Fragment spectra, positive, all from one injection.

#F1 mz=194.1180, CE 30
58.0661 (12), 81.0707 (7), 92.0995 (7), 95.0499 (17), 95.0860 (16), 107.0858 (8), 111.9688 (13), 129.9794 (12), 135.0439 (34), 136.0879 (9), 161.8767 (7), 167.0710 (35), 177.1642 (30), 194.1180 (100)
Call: By mass alone: 107.0858 C8H11+, 95.0860 C7H11+, 95.0499 C6H7O+, 81.0707 C6H9+, 58.0661 C3H8N+. No confident formula. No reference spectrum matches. It comes off at 14.9 min.

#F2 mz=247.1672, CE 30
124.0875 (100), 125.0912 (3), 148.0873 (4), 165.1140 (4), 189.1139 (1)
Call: Possibly a dimer of the ion at 124.0875. No confident formula. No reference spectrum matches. It comes off at 14.8 min.

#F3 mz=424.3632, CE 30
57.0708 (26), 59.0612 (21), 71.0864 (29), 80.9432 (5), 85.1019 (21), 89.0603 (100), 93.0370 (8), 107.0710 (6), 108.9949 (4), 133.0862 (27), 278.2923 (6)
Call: By mass alone: 107.0710 C4H11O3+, 89.0603 C4H9O2+, 85.1019 C6H13+, 71.0864 C5H11+, 59.0612 C2H7N2+, 57.0708 C4H9+. Possible markers: 89.0603 (polyethylene glycol unit). No confident formula. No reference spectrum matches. It comes off at 14.8 min.

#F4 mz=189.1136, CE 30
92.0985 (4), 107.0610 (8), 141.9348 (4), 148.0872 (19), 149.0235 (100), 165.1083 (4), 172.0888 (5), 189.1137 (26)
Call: By mass alone: 148.0872 C8H10N3+, 107.0610 C6H7N2+. No confident formula. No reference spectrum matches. It comes off at 14.8 min.

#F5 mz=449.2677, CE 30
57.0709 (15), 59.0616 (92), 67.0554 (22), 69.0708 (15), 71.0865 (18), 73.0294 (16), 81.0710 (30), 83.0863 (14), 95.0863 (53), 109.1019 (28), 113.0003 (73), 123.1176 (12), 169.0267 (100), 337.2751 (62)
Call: By mass alone: 123.1176 C9H15+, 109.1019 C8H13+, 95.0863 C7H11+, 83.0863 C6H11+, 81.0710 C6H9+, 73.0294 C3H5O2+, 71.0865 C5H11+, 69.0708 C5H9+, 67.0554 C5H7+, 59.0616 C2H7N2+, 57.0709 C4H9+. No confident formula. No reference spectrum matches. It comes off at 14.9 min.

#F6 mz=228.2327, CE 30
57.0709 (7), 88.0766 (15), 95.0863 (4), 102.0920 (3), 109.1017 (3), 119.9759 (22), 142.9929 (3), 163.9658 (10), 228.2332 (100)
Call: By mass alone: 102.0920 C5H12NO+, 88.0766 C4H10NO+, 57.0709 C4H9+. No confident formula. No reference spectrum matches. It comes off at 14.9 min.

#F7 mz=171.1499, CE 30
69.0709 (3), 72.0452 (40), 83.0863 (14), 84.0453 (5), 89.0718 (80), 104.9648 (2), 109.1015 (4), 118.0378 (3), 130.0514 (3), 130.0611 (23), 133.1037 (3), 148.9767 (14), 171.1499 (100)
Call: By mass alone: 89.0718 C3H9N2O+, 84.0453 C4H6NO+, 83.0863 C6H11+, 72.0452 C3H6NO+. No confident formula. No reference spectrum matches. It comes off at 14.9 min.

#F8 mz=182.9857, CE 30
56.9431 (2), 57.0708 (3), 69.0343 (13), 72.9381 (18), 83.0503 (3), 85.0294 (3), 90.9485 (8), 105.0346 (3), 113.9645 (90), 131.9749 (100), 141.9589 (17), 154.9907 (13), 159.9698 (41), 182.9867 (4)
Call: Likely inorganic or metal-containing ion. It comes off at 14.9 min.

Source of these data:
Organism or sample type: Zea mays
Instrument: Thermo Q Exactive Orbitrap
Run details: treatment: control temperature (normal day / normal night); method: positive mode; time: 16 days after pollination; material: Maize kernel; chromatography: Reversed phase; ACE Excel 2 C18-PFP (100 x 2.1mm, 2um)
Project: 2014 Biotron Experiment Metabolites
